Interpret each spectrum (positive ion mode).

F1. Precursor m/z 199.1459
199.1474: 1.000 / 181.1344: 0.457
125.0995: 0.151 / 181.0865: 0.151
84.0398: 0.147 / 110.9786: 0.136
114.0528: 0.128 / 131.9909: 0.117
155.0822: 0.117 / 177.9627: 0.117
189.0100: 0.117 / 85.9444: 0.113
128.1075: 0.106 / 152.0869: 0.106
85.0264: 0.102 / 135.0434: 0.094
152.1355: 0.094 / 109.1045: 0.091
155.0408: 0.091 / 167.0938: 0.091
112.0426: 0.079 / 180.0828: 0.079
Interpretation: Ion formula C10H19N2O2+; adduct and structure open. This scan alone may not settle the call. Observed at 0.8 min.

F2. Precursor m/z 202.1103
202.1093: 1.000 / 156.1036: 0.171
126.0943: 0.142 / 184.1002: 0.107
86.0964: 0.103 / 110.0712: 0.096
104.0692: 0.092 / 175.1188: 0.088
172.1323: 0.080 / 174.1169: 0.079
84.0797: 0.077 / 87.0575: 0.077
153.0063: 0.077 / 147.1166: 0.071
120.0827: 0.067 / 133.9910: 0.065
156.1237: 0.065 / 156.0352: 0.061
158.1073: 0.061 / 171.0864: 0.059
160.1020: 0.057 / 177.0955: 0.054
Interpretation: Tentative composition C9H16NO4+. Possibly formed in the source. Observed at 2.3 min.

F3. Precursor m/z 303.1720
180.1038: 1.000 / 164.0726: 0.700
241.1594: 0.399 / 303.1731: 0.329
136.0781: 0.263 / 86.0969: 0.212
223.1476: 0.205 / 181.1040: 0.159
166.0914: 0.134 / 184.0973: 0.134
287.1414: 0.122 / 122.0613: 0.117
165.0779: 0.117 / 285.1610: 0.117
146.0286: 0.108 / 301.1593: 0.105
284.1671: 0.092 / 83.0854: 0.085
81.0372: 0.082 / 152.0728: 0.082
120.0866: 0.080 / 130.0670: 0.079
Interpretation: Tentative composition C17H23N2O3+. This scan alone may not settle the call. Confidence 0.72. Observed at 2.9 min.
Peaks: 83.0854 C6H11+ | 86.0969 C5H12N+ | 122.0613 C7H8NO+ | 130.0670 C9H8N+ | 136.0781 C8H10NO+ | 152.0728 C8H10NO2+ | 164.0726 C9H10NO2+ | 180.1038 C10H14NO2+ | 181.1040 C14H13+ | 184.0973 C9H14NO3+ | 285.1610 C17H21N2O2+ loss of H2O | 287.1414 C16H19N2O3+ loss of CH4 | 303.1731 precursor

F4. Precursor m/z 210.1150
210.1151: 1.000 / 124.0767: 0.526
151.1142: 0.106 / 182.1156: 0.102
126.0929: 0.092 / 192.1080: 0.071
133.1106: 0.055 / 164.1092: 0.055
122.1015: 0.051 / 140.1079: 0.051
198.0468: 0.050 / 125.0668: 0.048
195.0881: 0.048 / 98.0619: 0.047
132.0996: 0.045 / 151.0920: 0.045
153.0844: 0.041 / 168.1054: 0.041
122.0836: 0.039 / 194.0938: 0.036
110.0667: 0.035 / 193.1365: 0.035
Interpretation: Likely formula C11H15NO3 ([M+H]+, ion C11H16NO3+). This scan alone may not settle the call. Confidence 0.75. Observed at 3.1 min.
Peaks: 98.0619 C5H8NO+ | 122.0836 C4H12NO3+ loss of C7H4 | 124.0767 C7H10NO+ loss of C4H6O2 | 126.0929 C7H12NO+ loss of C4H4O2 | 140.1079 C8H14NO+ loss of C3H2O2 | 151.1142 C10H15O+ loss of CHNO2 | 164.1092 C10H14NO+ loss of CH2O2 | 210.1151 precursor
Possible structures for C11H15NO3 [M+H]+ (probability): p-Lactophenetide, CCOc1ccc(NC(=O)C(C)O)cc1 0.21 | CC12C(=O)C(N)C(=O)C1(C)C1CCC2O1 0.03 | CN1C(=O)C2(C)C3CCC(O3)C2(C)C1=O 0.03 | other 0.73

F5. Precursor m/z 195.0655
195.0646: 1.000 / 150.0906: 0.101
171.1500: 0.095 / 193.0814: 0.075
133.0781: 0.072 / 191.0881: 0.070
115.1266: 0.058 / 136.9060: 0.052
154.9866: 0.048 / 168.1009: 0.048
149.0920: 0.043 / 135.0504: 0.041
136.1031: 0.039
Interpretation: Tentative composition C8H12NaO4+. This scan alone may not settle the call. Observed at 3.2 min.

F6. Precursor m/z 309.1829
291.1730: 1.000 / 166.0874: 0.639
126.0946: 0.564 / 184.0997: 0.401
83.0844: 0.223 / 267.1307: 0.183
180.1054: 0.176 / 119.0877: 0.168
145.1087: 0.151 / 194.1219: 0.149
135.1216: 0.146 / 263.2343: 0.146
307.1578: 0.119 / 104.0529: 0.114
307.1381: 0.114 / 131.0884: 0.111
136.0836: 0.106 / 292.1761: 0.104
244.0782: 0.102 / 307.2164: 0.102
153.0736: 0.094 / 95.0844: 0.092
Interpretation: Tentative composition C16H25N2O4+. This scan alone may not settle the call. Confidence 0.77. Observed at 3.3 min.
Peaks: 83.0844 C6H11+ | 119.0877 C9H11+ | 131.0884 C10H11+ | 166.0874 C9H12NO2+ | 180.1054 C10H14NO2+ | 184.0997 C9H14NO3+ | 291.1730 C16H23N2O3+ loss of H2O

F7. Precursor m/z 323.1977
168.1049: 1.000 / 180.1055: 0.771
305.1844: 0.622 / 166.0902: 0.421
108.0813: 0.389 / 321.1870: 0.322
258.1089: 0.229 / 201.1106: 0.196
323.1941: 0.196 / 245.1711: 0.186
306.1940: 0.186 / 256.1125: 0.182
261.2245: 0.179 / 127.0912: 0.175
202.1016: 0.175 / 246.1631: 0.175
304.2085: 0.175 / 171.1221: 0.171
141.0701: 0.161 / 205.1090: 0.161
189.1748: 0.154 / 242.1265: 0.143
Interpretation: Tentative composition C17H27N2O4+. This ion alone may not settle the call. Observed at 3.5 min.

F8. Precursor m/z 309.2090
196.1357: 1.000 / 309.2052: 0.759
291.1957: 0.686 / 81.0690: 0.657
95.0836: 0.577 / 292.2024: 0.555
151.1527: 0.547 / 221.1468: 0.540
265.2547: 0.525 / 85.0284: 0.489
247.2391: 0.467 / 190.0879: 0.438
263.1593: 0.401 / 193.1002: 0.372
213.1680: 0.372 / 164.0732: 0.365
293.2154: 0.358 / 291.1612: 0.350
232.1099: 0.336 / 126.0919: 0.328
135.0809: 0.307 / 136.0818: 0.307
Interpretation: Tentative composition C18H29O4+. This scan alone may not settle the call. Much of the strong signal is not assigned to this ion. Observed at 3.8 min.

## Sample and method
Organism: Mus musculus
Instrument: maXis
Health: NASH, HCC, CD8KO
Time: 11 months
Antibiotics: none
Strain: C57Bl/6
Extract: ethanol-water (9:1)
Treatment: high-fat diet
Genotype: Cd8a knockout
Method: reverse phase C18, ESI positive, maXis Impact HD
Material: feces
Project: Steatohepatitis progresses to cancer via immunosuppression of HCC directed CD8+ T cells
MassIVE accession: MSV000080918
